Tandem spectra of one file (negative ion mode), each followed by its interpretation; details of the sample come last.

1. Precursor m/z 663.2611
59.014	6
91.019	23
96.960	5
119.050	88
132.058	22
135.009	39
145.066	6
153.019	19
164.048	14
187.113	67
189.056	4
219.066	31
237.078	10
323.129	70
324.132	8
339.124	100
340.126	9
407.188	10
Formula candidates: C40H39O9- (90% of fragment height). If right, neutral C40H40O9, [M-H]-. If C40H39O9-: fragments: 339.124 C20H19O5-, 323.129 C20H19O4-, 219.066 C12H11O4-, 187.113 C13H15O-, 153.019 C7H5O4-, 119.050 C8H7O-. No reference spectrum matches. CE 27.5.

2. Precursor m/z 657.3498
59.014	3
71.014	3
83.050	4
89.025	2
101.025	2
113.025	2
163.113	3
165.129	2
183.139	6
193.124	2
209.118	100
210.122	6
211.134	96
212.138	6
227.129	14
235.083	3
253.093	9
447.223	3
Likely formula C33H54O13 ([M-H]-, ion C33H53O13-). Confidence 0.73. CE 27.5.

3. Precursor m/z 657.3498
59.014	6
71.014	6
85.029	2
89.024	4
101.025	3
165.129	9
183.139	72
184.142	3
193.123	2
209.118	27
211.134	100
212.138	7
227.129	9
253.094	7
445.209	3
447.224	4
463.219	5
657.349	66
Peaks explained: 253.094 C9H17O8-, 227.129 C12H19O4-, 211.134 C12H19O3-, 209.118 C12H17O3-, 183.139 C11H19O2-, 165.129 C11H17O-. Likely formula C33H54O13 ([M-H]-, ion C33H53O13-). Confidence 0.71. CE 27.5.

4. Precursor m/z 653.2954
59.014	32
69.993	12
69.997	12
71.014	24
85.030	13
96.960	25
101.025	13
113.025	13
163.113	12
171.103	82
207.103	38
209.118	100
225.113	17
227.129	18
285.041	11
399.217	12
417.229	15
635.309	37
Fragments with one fitting formula: 171.103 C9H15O3-, 71.014 C3H3O2-, 59.014 C2H3O2-. Formula: undetermined. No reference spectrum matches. CE 27.5.

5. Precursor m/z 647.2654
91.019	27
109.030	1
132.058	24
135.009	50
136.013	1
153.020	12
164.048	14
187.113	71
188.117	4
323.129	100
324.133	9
Tentative composition C40H39O8-. Confidence 0.51. CE 27.5.

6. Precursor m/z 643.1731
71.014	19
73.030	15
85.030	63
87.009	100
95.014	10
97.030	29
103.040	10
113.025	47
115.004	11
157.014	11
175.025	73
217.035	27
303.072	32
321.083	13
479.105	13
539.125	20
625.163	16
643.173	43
Precursor loses H2O to 625.163. Assigned ions: 175.025 C6H7O6-, 87.009 C3H3O3-, 85.030 C4H5O2-. Tentatively CC1OC(O)C(OC2OC(C(=O)O)C(OC3OC(C)C(O)C(O)C3OC3OC(C(=O)O)=CC(O)C3O)C(O)C2O)C(O)C1O or a related isomer (C24H36O20, [M-H]-). Likely class: Organooxygen compounds. Confidence 0.52. CE 27.5.
Ranked candidates for C24H36O20 [M-H]-: 0.34 CC1OC(O)C(OC2OC(C(=O)O)C(OC3OC(C)C(O)C(O)C3OC3OC(C(=O)O)=CC(O)C3O)C(O)C2O)C(O)C1O; 0.66 something else

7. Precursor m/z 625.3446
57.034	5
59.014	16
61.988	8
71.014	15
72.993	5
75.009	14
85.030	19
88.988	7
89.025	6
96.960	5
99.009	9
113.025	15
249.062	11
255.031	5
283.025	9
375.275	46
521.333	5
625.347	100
Tentative composition C29H53O14-. Confidence 0.81. CE 27.5.

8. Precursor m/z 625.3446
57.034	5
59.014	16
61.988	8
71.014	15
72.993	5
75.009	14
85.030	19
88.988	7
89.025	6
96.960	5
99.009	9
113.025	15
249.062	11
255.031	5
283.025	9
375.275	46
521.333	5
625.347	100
Main product ions: 375.275 C20H39O6-, 113.025 C5H5O3-, 85.030 C4H5O2-, 59.014 C2H3O2-. Tentative composition C29H53O14-. Confidence 0.81. CE 27.5.

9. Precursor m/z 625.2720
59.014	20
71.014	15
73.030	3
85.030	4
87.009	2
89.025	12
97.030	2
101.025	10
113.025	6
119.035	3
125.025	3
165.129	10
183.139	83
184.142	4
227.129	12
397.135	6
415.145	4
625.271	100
Tentative composition C27H45O16-. CE 27.5.

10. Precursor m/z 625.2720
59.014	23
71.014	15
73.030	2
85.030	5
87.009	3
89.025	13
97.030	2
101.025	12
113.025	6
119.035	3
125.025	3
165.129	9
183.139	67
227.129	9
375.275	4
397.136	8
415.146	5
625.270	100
Tentative composition C27H45O16-. CE 27.5.

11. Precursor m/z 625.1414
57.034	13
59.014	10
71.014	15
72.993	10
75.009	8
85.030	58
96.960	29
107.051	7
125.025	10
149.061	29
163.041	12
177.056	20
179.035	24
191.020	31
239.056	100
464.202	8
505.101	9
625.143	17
Tentative composition C27H29O17-. Confidence 0.79. CE 27.5.

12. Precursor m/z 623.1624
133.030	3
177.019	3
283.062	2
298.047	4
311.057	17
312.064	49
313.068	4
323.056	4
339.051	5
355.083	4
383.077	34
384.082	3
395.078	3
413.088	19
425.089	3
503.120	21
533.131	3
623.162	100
Tentatively COc1cc(-c2cc(=O)c3c(O)c(C4OC(CO)C(O)C(O)C4O)c(O)c(C4OC(CO)C(O)C(O)C4O)c3o2)ccc1O or a related isomer (C28H32O16, [M-H]-). Confidence 0.51. CE 27.5.
Ranked candidates for C28H32O16 [M-H]-: 0.09 3,8-Di-C-glucopyranosyldiosmetin, COc1ccc(-c2oc3c(C4OC(CO)C(O)C(O)C4O)c(O)cc(O)c3c(=O)c2C2OC(CO)C(O)C(O)C2O)cc1O; 0.04 COc1cc(-c2cc(=O)c3c(O)c(C4OC(CO)C(O)C(O)C4O)c(O)c(C4OC(CO)C(O)C(O)C4O)c3o2)ccc1O; 0.03 COc1ccc(-c2cc(=O)c3c(O)c(C4OC(CO)C(O)C(O)C4O)c(O)c(C4OC(CO)C(O)C(O)C4O)c3o2)cc1O; 0.84 something else

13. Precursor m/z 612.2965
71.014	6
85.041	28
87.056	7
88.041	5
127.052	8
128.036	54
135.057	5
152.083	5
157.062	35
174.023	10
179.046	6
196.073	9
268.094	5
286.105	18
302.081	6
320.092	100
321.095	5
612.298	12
Fragments with one fitting formula: 157.062 C6H9N2O3-, 128.036 C5H6NO3-, 85.041 C3H5N2O-. Formula candidates: C29H46N3O9S- (96% of fragment height). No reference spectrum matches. CE 27.5.

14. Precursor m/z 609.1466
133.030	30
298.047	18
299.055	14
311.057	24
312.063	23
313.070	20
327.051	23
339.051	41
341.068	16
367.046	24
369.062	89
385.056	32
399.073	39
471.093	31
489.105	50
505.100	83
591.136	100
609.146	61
Precursor loses H2O to 591.136. Main product ions: 591.136 C27H27O15-, 369.062 C19H13O8-. Tentatively CC1OC(c2c(O)c(C3OC(CO)C(O)C(O)C3O)c3oc(-c4ccc(O)c(O)c4)c(O)c(=O)c3c2O)C(O)C(O)C1O or a related isomer (C27H30O16, [M-H]-). Confidence 0.50. CE 27.5.

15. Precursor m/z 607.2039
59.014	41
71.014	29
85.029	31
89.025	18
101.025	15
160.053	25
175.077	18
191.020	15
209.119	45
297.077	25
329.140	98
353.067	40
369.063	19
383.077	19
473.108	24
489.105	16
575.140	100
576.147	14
Tentative composition C29H35O14-. Confidence 0.84. CE 27.5.

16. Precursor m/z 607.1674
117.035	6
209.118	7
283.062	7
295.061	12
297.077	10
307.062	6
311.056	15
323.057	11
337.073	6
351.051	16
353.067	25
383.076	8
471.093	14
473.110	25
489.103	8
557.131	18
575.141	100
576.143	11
Precursor loses CH4O to 575.141. Tentatively COc1c(C2OC(CO)C(O)C(O)C2O)c(O)c2c(=O)cc(-c3ccc(O)cc3)oc2c1C1OC(CO)C(O)C(O)C1O or a related isomer (C28H32O15, [M-H]-). Likely class: Flavonoids. Confidence 0.51. CE 27.5.

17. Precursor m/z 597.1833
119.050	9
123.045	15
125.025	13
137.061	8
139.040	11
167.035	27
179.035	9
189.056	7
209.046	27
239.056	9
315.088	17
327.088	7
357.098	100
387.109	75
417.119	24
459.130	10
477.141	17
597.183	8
Precursor loses C6H12O6 to 417.119. Fragments: 477.141 C23H25O11-, 417.119 C21H21O9-, 387.109 C20H19O8-, 357.098 C19H17O7-, 209.046 C10H9O5-, 167.035 C8H7O4-. [M-H]- of C27H34O15; best candidate, uncertain: Phloretin + C-Hex, C-Hex, O=C(CCc1ccc(O)cc1)c1c(O)c(C2OC(CO)C(O)C(O)C2O)c(O)c(C2OC(CO)C(O)C(O)C2O)c1O. Confidence 0.53. CE 27.5.
Ranked candidates for C27H34O15 [M-H]-: 0.53 Phloretin + C-Hex, C-Hex, O=C(CCc1ccc(O)cc1)c1c(O)c(C2OC(CO)C(O)C(O)C2O)c(O)c(C2OC(CO)C(O)C(O)C2O)c1O; 0.47 something else

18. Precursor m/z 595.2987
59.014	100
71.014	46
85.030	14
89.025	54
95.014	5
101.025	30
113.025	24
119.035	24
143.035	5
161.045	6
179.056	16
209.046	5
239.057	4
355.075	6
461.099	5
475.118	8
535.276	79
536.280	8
Peaks explained: 535.276 C25H43O12-, 89.025 C3H5O3-, 59.014 C2H3O2-. Tentative composition C27H47O14-. Confidence 0.68. CE 27.5.

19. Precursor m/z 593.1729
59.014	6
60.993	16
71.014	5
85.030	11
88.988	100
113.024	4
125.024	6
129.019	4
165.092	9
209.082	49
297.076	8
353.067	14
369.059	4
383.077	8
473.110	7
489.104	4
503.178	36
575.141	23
Tentative composition C24H33O17-. Confidence 0.81. CE 27.5.

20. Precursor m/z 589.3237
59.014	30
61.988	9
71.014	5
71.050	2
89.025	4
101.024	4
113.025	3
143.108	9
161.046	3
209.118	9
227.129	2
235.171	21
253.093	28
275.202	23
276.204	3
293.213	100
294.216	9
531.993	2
Fragments: 293.213 C18H29O3-, 253.093 C9H17O8-, 59.014 C2H3O2-. A weak lead: MGMG 19:3;O, C28H48O10, [M+HCOO]-. Confidence 0.53. CE 27.5.

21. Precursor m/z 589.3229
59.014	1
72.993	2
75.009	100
Tentative composition C29H49O12-. Confidence 0.57. CE 27.5.

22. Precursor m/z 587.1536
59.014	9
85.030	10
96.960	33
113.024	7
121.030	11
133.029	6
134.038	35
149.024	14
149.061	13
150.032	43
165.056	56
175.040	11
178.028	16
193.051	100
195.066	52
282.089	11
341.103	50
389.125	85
Fragments with one fitting formula: 149.024 C8H5O3-, 85.030 C4H5O2-, 59.014 C2H3O2-. Formula candidates: C28H31N2O8S2- (95% of fragment height). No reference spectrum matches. CE 27.5.

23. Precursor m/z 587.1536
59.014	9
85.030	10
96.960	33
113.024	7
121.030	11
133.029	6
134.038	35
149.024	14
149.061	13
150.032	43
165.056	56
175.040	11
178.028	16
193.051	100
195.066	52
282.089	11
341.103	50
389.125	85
Fragments with one fitting formula: 149.024 C8H5O3-, 85.030 C4H5O2-, 59.014 C2H3O2-. Formula candidates: C28H31N2O8S2- (95% of fragment height). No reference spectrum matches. CE 27.5.

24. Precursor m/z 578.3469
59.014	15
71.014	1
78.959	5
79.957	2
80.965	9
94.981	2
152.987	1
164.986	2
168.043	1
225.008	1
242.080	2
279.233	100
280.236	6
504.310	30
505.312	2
Peaks explained: 504.310 C25H47NO7P-, 279.233 C18H31O2-. Probably LPC 18:2, C26H50NO7P, as [M+CH3COO]-. Confidence 0.87. CE 27.5.

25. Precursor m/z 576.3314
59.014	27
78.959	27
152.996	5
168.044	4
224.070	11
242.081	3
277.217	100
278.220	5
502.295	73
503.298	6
Fragments: 502.295 C25H45NO7P-, 277.217 C18H29O2-, 59.014 C2H3O2-. Likely formula C26H48NO7P ([M+CH3COO]-, ion C28H51NO9P-). Likely class: Glycerophospholipids. Confidence 0.85. CE 27.5.

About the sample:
Organism listed for the study: Rhynchosia volubilis
Instrument: Q Exactive
Project: Reference metabolome of Rhynchosia volubilis, several tissues, redundant spectra removed
